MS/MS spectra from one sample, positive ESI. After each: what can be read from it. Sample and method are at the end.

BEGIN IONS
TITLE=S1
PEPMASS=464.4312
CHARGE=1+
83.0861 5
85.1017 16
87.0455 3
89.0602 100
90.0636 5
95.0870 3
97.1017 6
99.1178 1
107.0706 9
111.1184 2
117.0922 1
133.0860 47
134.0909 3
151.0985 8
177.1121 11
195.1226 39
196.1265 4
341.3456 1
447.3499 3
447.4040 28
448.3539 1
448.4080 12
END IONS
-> [M+NH4]+ of C26H54O5; a weak lead is 2-[2-[2-(2-octadecoxyethoxy)ethoxy]ethoxy]ethanol, CCCCCCCCCCCCCCCCCCOCCOCCOCCOCCO or something close to it. Class: Organooxygen compounds. Confidence 0.69. Retention time: 6.3 min.
Chance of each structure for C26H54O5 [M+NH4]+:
2-[2-[2-(2-octadecoxyethoxy)ethoxy]ethoxy]ethanol, CCCCCCCCCCCCCCCCCCOCCOCCOCCOCCO, p=0.69
other, p=0.31
Fragment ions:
83.0861 C6H11+
85.1017 C6H13+
97.1017 C7H13+
107.0706 C4H11O3+
195.1226 C8H19O5+

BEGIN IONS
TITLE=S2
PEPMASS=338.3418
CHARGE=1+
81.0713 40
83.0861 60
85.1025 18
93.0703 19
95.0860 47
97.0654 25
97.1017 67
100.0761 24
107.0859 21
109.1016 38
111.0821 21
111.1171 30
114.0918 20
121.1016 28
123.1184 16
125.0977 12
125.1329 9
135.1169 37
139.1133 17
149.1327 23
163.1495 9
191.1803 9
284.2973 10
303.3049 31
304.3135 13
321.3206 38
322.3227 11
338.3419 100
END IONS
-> Likely formula C22H43NO ([M+H]+, ion C22H44NO+). Class: Fatty Acyls. Confidence 0.97. Retention time: 6.3 min.
Fragment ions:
83.0861 C6H11+
93.0703 C7H9+
95.0860 C7H11+
97.0654 C6H9O+
97.1017 C7H13+
100.0761 C5H10NO+
107.0859 C8H11+
109.1016 C8H13+
111.1171 C8H15+
114.0918 C6H12NO+
121.1016 C9H13+
125.1329 C9H17+
135.1169 C10H15+
149.1327 C11H17+
163.1495 C12H19+
303.3049 C22H39+
338.3419 C22H44NO+ (precursor)

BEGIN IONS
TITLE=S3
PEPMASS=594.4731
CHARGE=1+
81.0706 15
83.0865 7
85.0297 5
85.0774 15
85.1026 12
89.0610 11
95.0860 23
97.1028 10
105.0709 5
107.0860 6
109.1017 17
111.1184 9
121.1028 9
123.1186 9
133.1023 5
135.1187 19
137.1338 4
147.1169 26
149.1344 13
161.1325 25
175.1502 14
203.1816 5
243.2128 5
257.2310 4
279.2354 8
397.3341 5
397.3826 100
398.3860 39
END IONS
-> Ion formula C35H64NO6+; adduct and structure open. Retention time: 6.3 min.

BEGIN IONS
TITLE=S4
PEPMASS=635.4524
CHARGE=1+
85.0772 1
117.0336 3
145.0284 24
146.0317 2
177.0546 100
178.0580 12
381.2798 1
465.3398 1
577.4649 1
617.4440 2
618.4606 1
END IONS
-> [M+H]+ of C37H62O8; a weak lead is COc1cc(C=CC(=O)OCCCCCCCCCCCCCCCCCCCCCCCC(=O)OCC(O)CO)ccc1O or something close to it. Confidence 0.52. Retention time: 6.2 min.
Chance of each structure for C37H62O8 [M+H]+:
COc1cc(C=CC(=O)OCCCCCCCCCCCCCCCCCCCCCCCC(=O)OCC(O)CO)ccc1O, p=0.24
COc1cc(C=CC(=O)OCC(O)COC(=O)CCCCCCCCCCCCCCCCCCCCCCCO)ccc1O (in silico), p=0.03
other, p=0.73
Fragment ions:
145.0284 C9H5O2+
177.0546 C10H9O3+

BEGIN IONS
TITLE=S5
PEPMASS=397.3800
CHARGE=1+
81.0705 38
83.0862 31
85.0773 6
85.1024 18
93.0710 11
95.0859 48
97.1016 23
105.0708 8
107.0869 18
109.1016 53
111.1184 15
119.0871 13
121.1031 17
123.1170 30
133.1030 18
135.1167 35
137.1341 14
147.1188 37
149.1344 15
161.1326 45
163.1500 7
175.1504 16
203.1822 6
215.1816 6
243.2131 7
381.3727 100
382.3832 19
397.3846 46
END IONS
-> By mass alone: 161.1326 C12H17+, 135.1167 C10H15+, 123.1170 C9H15+, 109.1016 C8H13+, 97.1016 C7H13+, 95.0859 C7H11+, 83.0862 C6H11+, 81.0705 C6H9+. Retention time: 6.3 min.

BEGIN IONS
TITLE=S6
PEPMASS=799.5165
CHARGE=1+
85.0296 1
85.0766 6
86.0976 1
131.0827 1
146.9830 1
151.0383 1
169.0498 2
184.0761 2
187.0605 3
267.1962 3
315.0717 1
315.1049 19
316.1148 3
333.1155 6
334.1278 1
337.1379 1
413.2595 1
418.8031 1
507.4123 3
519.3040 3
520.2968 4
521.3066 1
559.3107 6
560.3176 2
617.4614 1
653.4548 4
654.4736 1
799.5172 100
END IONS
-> Tentative composition C41H76NaO13+. Retention time: 6.2 min.

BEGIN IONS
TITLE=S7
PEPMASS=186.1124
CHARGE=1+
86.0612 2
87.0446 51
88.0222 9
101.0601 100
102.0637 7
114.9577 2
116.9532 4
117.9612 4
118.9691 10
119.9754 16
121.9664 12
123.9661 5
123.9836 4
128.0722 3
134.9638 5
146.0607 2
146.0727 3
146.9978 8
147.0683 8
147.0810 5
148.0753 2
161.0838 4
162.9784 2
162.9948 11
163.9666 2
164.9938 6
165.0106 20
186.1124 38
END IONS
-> Ion formula C9H16NO3+; adduct and structure open. A better scan would help confirm this. Confidence 0.97. Retention time: 6.2 min.
Fragment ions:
87.0446 C4H7O2+
101.0601 C5H9O2+
186.1124 C9H16NO3+ (precursor)

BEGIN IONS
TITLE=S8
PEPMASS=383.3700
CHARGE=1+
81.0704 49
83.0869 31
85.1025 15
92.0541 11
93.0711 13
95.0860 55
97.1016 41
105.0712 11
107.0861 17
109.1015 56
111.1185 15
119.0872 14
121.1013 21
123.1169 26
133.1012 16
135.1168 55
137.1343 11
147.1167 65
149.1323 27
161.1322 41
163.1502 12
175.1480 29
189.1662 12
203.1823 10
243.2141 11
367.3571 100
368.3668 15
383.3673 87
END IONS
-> Tentative composition C28H47+. Confidence 0.76. Retention time: 6.2 min.
Fragment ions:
81.0704 C6H9+
93.0711 C7H9+
95.0860 C7H11+
97.1016 C7H13+
105.0712 C8H9+
107.0861 C8H11+
109.1015 C8H13+
121.1013 C9H13+
123.1169 C9H15+
133.1012 C10H13+
135.1168 C10H15+
147.1167 C11H15+
149.1323 C11H17+
161.1322 C12H17+
175.1480 C13H19+
383.3673 C28H47+ (precursor)

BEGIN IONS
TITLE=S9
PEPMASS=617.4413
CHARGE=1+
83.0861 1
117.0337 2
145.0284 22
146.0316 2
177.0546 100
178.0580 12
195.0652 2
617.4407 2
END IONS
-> [M+H]+ of C37H60O7; a weak lead is COc1cc(C=CC(=O)OCC2COC(=O)CCCCCCCCCCCCCCCCCCCCCCCO2)ccc1O or something close to it. Confidence 0.51. Retention time: 6.1 min.
Chance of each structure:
COc1cc(C=CC(=O)OCC2COC(=O)CCCCCCCCCCCCCCCCCCCCCCCO2)ccc1O as [M+H]+, p=0.32
COc1cc(C=CC(=O)OCCCCCCCCCCCCCCCCCCCCCCCC(=O)OCC(O)CO)ccc1O as [M+H-H2O]+, p=0.09
other, p=0.59
Fragment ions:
145.0284 C9H5O2+
177.0546 C10H9O3+
617.4407 C37H61O7+ (precursor)

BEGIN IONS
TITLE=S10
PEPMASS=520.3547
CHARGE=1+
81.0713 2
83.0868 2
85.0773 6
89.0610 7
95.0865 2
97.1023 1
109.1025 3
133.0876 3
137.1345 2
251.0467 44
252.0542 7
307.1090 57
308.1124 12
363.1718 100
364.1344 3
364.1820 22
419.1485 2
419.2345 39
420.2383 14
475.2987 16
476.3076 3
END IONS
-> Tentative composition C30H51NO4P+. Retention time: 6.3 min.

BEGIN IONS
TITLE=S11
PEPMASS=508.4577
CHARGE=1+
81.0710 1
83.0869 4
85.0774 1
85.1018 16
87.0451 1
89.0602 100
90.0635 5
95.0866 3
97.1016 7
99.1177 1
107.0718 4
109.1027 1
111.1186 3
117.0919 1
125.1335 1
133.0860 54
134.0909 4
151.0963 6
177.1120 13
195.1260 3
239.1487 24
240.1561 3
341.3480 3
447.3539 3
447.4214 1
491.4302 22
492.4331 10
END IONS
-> [M+NH4]+ of C28H58O6; a weak lead is 2-[2-[2-[2-(2-octadecoxyethoxy)ethoxy]ethoxy]ethoxy]ethanol, CCCCCCCCCCCCCCCCCCOCCOCCOCCOCCOCCO or something close to it. Class: Organooxygen compounds. Confidence 0.59. Retention time: 6.3 min.
Chance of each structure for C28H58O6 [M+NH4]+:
2-[2-[2-[2-(2-octadecoxyethoxy)ethoxy]ethoxy]ethoxy]ethanol, CCCCCCCCCCCCCCCCCCOCCOCCOCCOCCOCCO, p=0.59
other, p=0.41
Fragment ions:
85.1018 C6H13+
97.1016 C7H13+
151.0963 C6H15O4+

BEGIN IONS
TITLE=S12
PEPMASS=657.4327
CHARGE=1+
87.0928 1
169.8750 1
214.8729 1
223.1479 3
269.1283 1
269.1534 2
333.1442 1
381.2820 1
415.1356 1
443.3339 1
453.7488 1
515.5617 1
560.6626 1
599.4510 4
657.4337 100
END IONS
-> Ion formula C37H62NaO8+; adduct and structure open. This ion alone may not settle the call. Retention time: 6.1 min.

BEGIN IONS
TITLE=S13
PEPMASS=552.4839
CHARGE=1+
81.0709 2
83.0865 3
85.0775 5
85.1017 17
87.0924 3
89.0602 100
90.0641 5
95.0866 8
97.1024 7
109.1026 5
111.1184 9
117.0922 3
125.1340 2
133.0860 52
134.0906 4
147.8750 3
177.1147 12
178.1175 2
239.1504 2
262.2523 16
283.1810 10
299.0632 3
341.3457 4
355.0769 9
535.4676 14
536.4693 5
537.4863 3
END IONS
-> [M+NH4]+ of C30H62O7; a weak lead is CCCCCCCCCCCCCCCCCCOCCOCCOCCOCCOCCOCCO or something close to it. Class: Organooxygen compounds. A better scan would help confirm this. Confidence 0.61. Retention time: 6.3 min.
Chance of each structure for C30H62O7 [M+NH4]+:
CCCCCCCCCCCCCCCCCCOCCOCCOCCOCCOCCOCCO, p=0.61
other, p=0.39
Fragment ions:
85.1017 C6H13+
95.0866 C7H11+
97.1024 C7H13+

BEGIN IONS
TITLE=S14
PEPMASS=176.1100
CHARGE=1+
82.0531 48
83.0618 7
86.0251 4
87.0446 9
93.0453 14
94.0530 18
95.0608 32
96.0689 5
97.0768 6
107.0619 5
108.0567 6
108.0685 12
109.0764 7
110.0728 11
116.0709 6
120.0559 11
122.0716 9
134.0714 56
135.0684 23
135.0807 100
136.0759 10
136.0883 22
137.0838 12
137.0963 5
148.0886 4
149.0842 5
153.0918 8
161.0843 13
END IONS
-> Unassigned. Retention time: 6.1 min.

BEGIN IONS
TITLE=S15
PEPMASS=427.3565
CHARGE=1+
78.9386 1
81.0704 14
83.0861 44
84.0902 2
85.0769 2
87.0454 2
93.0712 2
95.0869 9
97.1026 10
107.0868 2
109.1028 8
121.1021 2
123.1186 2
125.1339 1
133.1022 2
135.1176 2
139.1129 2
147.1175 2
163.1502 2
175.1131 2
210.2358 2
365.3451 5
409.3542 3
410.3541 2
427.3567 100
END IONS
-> Ion formula C29H47O2+; adduct and structure open. Class: Steroids and steroid derivatives. A better scan would help confirm this. Confidence 0.98. Retention time: 6.3 min.
Chance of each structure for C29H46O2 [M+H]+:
6-Hydroxystigmasta-4,22-dien-3-one, CCC(C=CC(C)C1CCC2C3CC(O)C4=CC(=O)CCC4(C)C3CCC12C)C(C)C, p=0.14
7-Oxostigmasterol, CCC(C=CC(C)C1CCC2C3C(=O)C=C4CC(O)CCC4(C)C3CCC12C)C(C)C, p=0.06
other, p=0.80
Fragment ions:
81.0704 C6H9+
83.0861 C6H11+
93.0712 C7H9+
107.0868 C8H11+
121.1021 C9H13+
133.1022 C10H13+
135.1176 C10H15+
139.1129 C9H15O+
175.1131 C12H15O+
427.3567 C29H47O2+ (precursor)

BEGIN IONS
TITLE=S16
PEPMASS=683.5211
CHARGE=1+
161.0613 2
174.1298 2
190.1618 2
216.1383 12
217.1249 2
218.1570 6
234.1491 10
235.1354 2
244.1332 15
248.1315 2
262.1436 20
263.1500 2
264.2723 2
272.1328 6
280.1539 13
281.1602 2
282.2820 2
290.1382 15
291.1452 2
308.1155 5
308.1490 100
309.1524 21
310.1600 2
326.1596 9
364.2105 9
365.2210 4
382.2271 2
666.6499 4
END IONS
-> Tentative composition C38H71N2O8+. Retention time: 6.2 min.

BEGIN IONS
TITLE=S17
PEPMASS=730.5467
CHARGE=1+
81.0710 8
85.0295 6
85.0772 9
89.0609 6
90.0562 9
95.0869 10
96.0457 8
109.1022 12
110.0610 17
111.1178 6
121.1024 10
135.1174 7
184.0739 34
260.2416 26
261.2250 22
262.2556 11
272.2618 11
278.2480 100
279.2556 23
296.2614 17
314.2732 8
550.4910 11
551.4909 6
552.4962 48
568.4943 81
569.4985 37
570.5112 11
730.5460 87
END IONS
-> Neutral losses: C6H10O5 to 568.4943. By mass alone: 135.1174 C10H15+. Retention time: 6.2 min.

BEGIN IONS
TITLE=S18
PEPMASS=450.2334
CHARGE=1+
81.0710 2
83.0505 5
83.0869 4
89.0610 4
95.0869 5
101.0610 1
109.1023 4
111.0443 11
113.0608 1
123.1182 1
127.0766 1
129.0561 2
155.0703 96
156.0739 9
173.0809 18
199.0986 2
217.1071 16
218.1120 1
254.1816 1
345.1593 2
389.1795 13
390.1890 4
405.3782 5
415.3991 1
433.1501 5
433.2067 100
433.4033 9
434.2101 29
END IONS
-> Ion formula C20H36NO10+; adduct and structure open. Retention time: 6.3 min.

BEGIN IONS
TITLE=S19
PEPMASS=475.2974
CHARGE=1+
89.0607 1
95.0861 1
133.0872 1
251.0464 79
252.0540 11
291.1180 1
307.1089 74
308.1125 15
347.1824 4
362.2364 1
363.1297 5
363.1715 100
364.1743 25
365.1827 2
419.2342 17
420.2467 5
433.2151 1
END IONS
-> Likely formula C28H43O4P ([M+H]+, ion C28H44O4P+). Retention time: 6.3 min.

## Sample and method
Species: Zea mays
Acquired on: Q-Exactive
Study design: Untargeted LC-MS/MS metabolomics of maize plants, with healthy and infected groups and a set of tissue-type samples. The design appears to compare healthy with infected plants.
Method: Q-Exactive LC-MS/MS
Title: 3D-Maize I
Tags: Maize, Metabolomics, LC-MS/MS
